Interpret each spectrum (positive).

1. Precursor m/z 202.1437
69.0702(2)
70.0656(3)
81.0700(2)
84.0810(6) "C5H10N+ loss of C5H10O3"
86.0965(11) "C5H12N+ loss of C5H8O3"
88.0394(100) "C3H6NO2+ loss of C7H14O"
95.0857(2)
125.0709(5)
139.0753(2)
155.0705(2)
156.0478(17)
156.1022(3)
156.1384(5) "C9H18NO+ loss of CH2O2"
183.0662(2)
184.1329(4)
202.1436(3) "precursor"
Call: C10H20NO3+; most likely C10H19NO3 as [M+H]+. No structure assigned. Confidence 0.82. Eluted at 1.8 min.

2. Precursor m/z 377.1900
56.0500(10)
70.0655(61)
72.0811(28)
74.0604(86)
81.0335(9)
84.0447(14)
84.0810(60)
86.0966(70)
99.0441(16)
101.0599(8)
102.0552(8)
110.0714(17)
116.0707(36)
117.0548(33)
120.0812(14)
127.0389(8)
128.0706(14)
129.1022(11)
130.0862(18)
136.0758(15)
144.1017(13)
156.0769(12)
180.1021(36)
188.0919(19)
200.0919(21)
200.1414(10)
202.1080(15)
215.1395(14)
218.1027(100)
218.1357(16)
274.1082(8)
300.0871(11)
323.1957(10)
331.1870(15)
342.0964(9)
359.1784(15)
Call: Ranked ion formulas (unconfirmed): C16H29N2O8+ (score 0.49, explains 89%). Precursor loses H2O to 359.1784. By mass alone: 120.0812 C8H10N+, 117.0548 C5H9O3+, 116.0707 C5H10NO2+, 102.0552 C4H8NO2+, 86.0966 C5H12N+, 84.0810 C5H10N+, 84.0447 C4H6NO+, 74.0604 C3H8NO+, 72.0811 C4H10N+, 70.0655 C4H8N+, 56.0500 C3H6N+. Often a marker: 86.0966 (leucine or isoleucine immonium), 84.0810 (lysine or pipecolate immonium), 70.0655 (proline immonium); isomers are possible. Eluted at 1.8 min.

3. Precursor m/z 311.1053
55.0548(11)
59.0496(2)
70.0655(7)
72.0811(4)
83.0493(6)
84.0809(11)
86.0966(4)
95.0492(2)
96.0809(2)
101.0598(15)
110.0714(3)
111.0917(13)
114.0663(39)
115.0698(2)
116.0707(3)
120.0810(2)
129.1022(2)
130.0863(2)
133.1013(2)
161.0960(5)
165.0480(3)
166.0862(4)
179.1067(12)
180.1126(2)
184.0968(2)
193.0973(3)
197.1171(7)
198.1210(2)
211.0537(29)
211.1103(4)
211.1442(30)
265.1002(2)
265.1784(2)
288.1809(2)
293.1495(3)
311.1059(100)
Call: By mass alone: 116.0707 C5H10NO2+, 111.0917 C6H11N2+, 86.0966 C5H12N+, 84.0809 C5H10N+, 72.0811 C4H10N+, 70.0655 C4H8N+, 59.0496 C3H7O+, 55.0548 C4H7+. Often a marker: 84.0809 (lysine or pipecolate immonium), 70.0655 (proline immonium); isomers are possible. Eluted at 1.9 min.

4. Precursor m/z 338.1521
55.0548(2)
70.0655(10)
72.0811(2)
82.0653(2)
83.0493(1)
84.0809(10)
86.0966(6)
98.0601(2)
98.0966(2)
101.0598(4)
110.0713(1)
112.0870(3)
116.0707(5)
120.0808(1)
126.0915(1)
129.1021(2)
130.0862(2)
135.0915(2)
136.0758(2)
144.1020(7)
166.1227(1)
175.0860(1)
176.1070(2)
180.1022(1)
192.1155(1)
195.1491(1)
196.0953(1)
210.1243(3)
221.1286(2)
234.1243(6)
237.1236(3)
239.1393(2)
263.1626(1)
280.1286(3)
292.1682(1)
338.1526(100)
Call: By mass alone: 135.0915 C8H11N2+, 120.0808 C8H10N+, 116.0707 C5H10NO2+, 98.0966 C6H12N+, 86.0966 C5H12N+, 84.0809 C5H10N+, 82.0653 C5H8N+, 72.0811 C4H10N+, 70.0655 C4H8N+, 55.0548 C4H7+. Often a marker: 86.0966 (leucine or isoleucine immonium), 84.0809 (lysine or pipecolate immonium), 70.0655 (proline immonium); isomers are possible. Eluted at 1.9 min.

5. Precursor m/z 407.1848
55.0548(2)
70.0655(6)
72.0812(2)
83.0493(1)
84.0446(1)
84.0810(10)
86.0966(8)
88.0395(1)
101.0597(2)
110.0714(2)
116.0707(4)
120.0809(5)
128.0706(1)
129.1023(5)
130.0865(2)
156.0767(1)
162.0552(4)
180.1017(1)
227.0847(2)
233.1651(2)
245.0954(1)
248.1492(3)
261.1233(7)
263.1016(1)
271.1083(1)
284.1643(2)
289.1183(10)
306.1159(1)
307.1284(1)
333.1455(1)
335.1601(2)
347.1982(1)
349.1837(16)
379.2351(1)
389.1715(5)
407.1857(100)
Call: By mass alone: 120.0809 C8H10N+, 116.0707 C5H10NO2+, 88.0395 C3H6NO2+, 86.0966 C5H12N+, 84.0810 C5H10N+, 84.0446 C4H6NO+, 72.0812 C4H10N+, 70.0655 C4H8N+, 55.0548 C4H7+. Often a marker: 120.0809 (phenylalanine immonium), 86.0966 (leucine or isoleucine immonium), 84.0810 (lysine or pipecolate immonium); isomers are possible. Eluted at 2.0 min.

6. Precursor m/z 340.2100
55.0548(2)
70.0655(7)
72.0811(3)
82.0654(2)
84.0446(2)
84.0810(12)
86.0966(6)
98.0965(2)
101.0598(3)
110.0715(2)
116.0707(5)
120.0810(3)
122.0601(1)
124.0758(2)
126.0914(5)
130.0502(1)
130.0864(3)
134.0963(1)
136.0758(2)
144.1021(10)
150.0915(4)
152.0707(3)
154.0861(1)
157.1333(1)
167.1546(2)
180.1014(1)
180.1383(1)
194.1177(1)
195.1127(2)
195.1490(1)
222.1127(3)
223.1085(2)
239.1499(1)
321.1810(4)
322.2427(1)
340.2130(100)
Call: Ranked ion formulas (unconfirmed): C18H30NO5+ (score 0.20, explains 88%). By mass alone: 167.1546 C10H19N2+, 134.0963 C9H12N+, 130.0502 C5H8NO3+, 120.0810 C8H10N+, 116.0707 C5H10NO2+, 98.0965 C6H12N+, 86.0966 C5H12N+, 84.0810 C5H10N+, 84.0446 C4H6NO+, 82.0654 C5H8N+, 72.0811 C4H10N+, 70.0655 C4H8N+, 55.0548 C4H7+. Often a marker: 120.0810 (phenylalanine immonium), 86.0966 (leucine or isoleucine immonium), 84.0810 (lysine or pipecolate immonium); isomers are possible. Eluted at 2.0 min.

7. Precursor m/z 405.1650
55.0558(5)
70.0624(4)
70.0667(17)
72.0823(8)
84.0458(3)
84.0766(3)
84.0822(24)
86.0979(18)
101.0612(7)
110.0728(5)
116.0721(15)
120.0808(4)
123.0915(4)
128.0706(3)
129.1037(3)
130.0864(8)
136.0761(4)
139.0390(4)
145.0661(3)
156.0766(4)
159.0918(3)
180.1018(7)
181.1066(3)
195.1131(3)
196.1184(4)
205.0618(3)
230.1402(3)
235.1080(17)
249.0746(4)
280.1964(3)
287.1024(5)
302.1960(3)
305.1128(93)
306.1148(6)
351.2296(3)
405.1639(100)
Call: Ranked ion formulas (unconfirmed): C20H25N2O7+ (score 0.25, explains 57%). Eluted at 2.1 min.

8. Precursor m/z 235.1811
55.0547(21) "C4H7+ loss of C10H16N2O"
69.0703(12) "C5H9+ loss of C9H14N2O"
70.0655(12) "C4H8N+ loss of C10H15NO"
72.0811(11) "C4H10N+ loss of C10H13NO"
81.0701(6) "C6H9+ loss of C8H14N2O"
83.0492(10) "C5H7O+ loss of C9H16N2"
84.0810(34) "C5H10N+ loss of C9H13NO"
86.0966(100) "C5H12N+ loss of C9H11NO"
91.0542(5) "C7H7+ loss of C7H16N2O"
101.0598(26)
103.1231(7) "C5H15N2+ loss of C9H8O"
105.0700(27) "C8H9+ loss of C6H14N2O"
116.0707(7)
120.0812(7) "C8H10N+ loss of C6H13NO"
121.0285(13)
133.0648(21) "C9H9O+ loss of C5H14N2"
133.1006(6)
134.0964(24) "C9H12N+ loss of C5H11NO"
135.0817(7)
136.1122(52) "C9H14N+ loss of C5H9NO"
147.1173(7)
157.0869(5)
157.1001(5)
161.0593(8)
162.0549(25)
171.1178(7) "C13H15+ loss of CH8N2O"
175.0751(5)
175.1113(10) "C12H15O+ loss of C2H8N2"
179.0700(5)
188.1418(6)
189.1268(8) "C13H17O+ loss of CH6N2"
190.1223(6) "C12H16NO+ loss of C2H7N"
199.1119(6)
217.1218(11)
218.1543(31) "C14H20NO+ loss of NH3"
235.1806(91) "precursor"
Call: Tentative composition C14H23N2O+. Confidence 0.53. Eluted at 2.1 min.

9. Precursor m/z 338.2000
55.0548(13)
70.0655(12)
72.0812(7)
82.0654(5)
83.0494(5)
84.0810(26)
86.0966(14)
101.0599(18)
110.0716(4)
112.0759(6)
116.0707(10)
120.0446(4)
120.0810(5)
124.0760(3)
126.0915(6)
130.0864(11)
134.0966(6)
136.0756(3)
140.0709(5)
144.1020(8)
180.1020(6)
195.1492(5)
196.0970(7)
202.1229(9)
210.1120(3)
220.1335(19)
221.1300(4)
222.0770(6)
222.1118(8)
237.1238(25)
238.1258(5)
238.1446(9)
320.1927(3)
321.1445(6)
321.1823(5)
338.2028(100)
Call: By mass alone: 134.0966 C9H12N+, 120.0810 C8H10N+, 116.0707 C5H10NO2+, 86.0966 C5H12N+, 84.0810 C5H10N+, 82.0654 C5H8N+, 72.0812 C4H10N+, 70.0655 C4H8N+, 55.0548 C4H7+. Often a marker: 120.0810 (phenylalanine immonium), 86.0966 (leucine or isoleucine immonium), 84.0810 (lysine or pipecolate immonium); isomers are possible. Eluted at 2.1 min.

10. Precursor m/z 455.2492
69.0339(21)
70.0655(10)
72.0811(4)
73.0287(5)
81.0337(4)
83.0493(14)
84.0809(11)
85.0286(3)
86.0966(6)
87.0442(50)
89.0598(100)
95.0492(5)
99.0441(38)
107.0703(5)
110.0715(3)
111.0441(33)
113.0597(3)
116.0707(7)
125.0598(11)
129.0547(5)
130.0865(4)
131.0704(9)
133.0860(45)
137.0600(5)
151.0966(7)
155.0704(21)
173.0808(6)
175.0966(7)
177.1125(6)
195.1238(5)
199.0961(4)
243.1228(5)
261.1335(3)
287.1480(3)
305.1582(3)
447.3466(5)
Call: By mass alone: 116.0707 C5H10NO2+, 89.0598 C4H9O2+, 87.0442 C4H7O2+, 86.0966 C5H12N+, 84.0809 C5H10N+, 70.0655 C4H8N+, 69.0339 C4H5O+. Often a marker: 89.0598 (polyethylene glycol unit); isomers are possible. Eluted at 2.1 min.

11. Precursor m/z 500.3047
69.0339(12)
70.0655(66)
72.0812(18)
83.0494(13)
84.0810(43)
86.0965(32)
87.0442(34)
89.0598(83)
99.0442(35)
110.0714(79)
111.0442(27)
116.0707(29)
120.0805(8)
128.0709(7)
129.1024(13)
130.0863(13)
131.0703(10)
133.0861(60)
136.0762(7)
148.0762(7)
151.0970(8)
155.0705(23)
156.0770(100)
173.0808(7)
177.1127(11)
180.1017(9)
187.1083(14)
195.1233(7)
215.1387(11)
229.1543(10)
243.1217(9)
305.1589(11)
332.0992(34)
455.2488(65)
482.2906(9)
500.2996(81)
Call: Precursor loses C2H7N to 455.2488. By mass alone: 136.0762 C8H10NO+, 120.0805 C8H10N+, 116.0707 C5H10NO2+, 89.0598 C4H9O2+, 87.0442 C4H7O2+, 86.0965 C5H12N+, 84.0810 C5H10N+, 72.0812 C4H10N+, 70.0655 C4H8N+, 69.0339 C4H5O+. Often a marker: 89.0598 (polyethylene glycol unit), 86.0965 (leucine or isoleucine immonium), 84.0810 (lysine or pipecolate immonium); isomers are possible. Eluted at 2.1 min.

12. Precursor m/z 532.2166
70.0663(3)
84.0810(4)
86.0966(6) "C5H12N+"
89.0235(6) "C3H5O3+"
116.0708(2)
143.0341(5) "C6H7O4+"
219.0808(3)
231.0653(8) "C13H11O4+"
237.0911(5) "C16H13O2+"
265.0857(10) "C17H13O3+"
275.0572(3)
275.0911(22)
293.0807(5) "C16H14NaO4+"
297.1119(7)
319.0811(2)
325.1067(5) "C17H18NaO5+"
342.1104(6)
473.1446(100) "C22H26NaO10+ loss of C3H9N"
474.1478(8)
532.2175(17) "precursor"
Call: Tentative composition C25H35NNaO10+. Another ion of the same compound would help confirm this. Confidence 0.69. Eluted at 2.1 min.

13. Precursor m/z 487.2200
60.0561(6)
70.0655(18) "C4H8N+"
72.0811(19) "C4H10N+"
84.0810(20) "C5H10N+"
86.0966(18) "C5H12N+"
110.0716(4) "C5H8N3+"
114.1027(31) "C5H12N3+"
116.0707(17) "C5H10NO2+"
123.0441(12) "C7H7O2+"
128.0705(3) "C6H10NO2+"
129.1024(4) "C6H13N2O+"
130.0862(6) "C6H12NO2+"
131.1292(20) "C5H15N4+"
157.1092(3) "C6H13N4O+"
180.1018(6) "C10H14NO2+"
189.0545(3) "C11H9O3+"
195.0768(6) "C9H11N2O3+"
196.0804(3)
207.0652(9) "C11H11O4+"
217.0499(52)
223.0715(15) "C10H11N2O4+"
224.0747(9)
265.0861(8) "C17H13O3+"
269.0804(7) "C16H13O4+"
283.0975(3) "C17H15O4+"
293.0805(15) "C18H13O4+ loss of C6H18N4O3"
299.1391(7) "C17H19N2O3+ loss of C7H12N2O4"
311.0910(32) "C18H15O5+ loss of C6H16N4O2"
317.1496(11) "C17H21N2O4+ loss of C7H10N2O3"
318.1524(3)
322.1423(4)
323.1425(3)
339.0868(40) "C19H15O6+ loss of C5H16N4O"
357.0968(4) "C19H17O7+ loss of C5H14N4"
452.1823(4) "C24H26N3O6+ loss of H2O + NH3"
487.2184(100) "precursor"
Call: Tentative composition C24H31N4O7+. This scan alone may not settle the call. Confidence 0.62. Eluted at 2.2 min.

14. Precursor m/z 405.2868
55.0549(2) "C4H7+"
70.0655(6) "C4H8N+"
72.0812(3) "C4H10N+"
83.0857(3) "C6H11+"
84.0810(13) "C5H10N+"
86.0966(16) "C5H12N+"
108.0809(8) "C7H10N+"
110.0717(2) "C5H8N3+"
113.1074(10) "C6H13N2+"
116.0707(5) "C5H10NO2+"
120.0807(2) "C8H10N+"
126.0915(5) "C7H12NO+"
129.1027(2) "C6H13N2O+"
130.0865(4) "C6H12NO2+"
134.0962(2) "C9H12N+"
150.0916(6) "C9H12NO+"
156.0773(2) "C6H10N3O2+"
160.0755(2) "C10H10NO+"
168.1021(26) "C9H14NO2+"
173.1288(5) "C8H17N2O2+"
177.1029(3) "C10H13N2O+"
178.0863(3) "C10H12NO2+"
180.1021(32) "C10H14NO2+"
181.1062(1)
188.0706(4) "C11H10NO2+"
188.1276(2) "C9H18NO3+"
195.1131(11) "C10H15N2O2+"
226.1230(2)
263.1753(6) "C15H23N2O2+ loss of C7H14N2O"
275.1755(3) "C16H23N2O2+ loss of C6H14N2O"
280.2017(10) "C15H26N3O2+ loss of C7H11NO"
293.1860(2) "C16H25N2O3+ loss of C6H12N2"
303.1701(4) "C17H23N2O3+ loss of C5H14N2"
320.1972(4) "C17H26N3O3+ loss of C5H11N"
388.2597(9) "C22H34N3O3+ loss of NH3"
405.2865(100) "precursor"
Call: Tentative composition C22H37N4O3+. Confidence 0.78. Eluted at 2.3 min.

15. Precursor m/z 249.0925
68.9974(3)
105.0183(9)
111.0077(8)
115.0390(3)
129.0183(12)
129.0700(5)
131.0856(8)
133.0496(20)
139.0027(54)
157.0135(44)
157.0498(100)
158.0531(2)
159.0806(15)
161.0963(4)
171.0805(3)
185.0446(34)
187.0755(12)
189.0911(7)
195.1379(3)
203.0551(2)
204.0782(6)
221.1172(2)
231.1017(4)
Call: By mass alone: 131.0856 C10H11+, 129.0700 C10H9+. Eluted at 2.3 min.

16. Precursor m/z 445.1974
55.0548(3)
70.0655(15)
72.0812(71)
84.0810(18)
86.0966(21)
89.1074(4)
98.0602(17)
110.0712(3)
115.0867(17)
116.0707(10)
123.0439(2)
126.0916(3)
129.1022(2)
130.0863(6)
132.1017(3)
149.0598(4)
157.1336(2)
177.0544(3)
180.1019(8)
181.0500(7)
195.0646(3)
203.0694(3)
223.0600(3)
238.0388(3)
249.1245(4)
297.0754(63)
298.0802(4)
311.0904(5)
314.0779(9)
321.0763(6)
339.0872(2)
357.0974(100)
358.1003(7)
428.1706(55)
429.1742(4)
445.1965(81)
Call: Ranked ion formulas (unconfirmed): C23H29N2O7+ (score 0.66, explains 94%); C24H25N6O3+ (score 0.10, explains 90%). Assuming C23H29N2O7+: peaks explained: 428.1706 C23H26NO7+, 357.0974 C19H17O7+, 311.0904 C18H15O5+, 297.0754 C17H13O5+, 249.1245 C13H17N2O3+, 181.0500 C9H9O4+, 180.1019 C10H14NO2+, 130.0863 C6H12NO2+, 116.0707 C5H10NO2+, 115.0867 C5H11N2O+, 98.0602 C5H8NO+, 86.0966 C5H12N+, 84.0810 C5H10N+, 72.0812 C4H10N+, 70.0655 C4H8N+. Precursor loses NH3 to 428.1706. Eluted at 2.3 min.

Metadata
Mass spectrometer: Q Exactive
Study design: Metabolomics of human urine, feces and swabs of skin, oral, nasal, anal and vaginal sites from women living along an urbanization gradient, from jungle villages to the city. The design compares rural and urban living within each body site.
Method: C18 positive ESI, Q Exactive
Run type: blank
Title: Amerindians UrbanizationGradient
MassIVE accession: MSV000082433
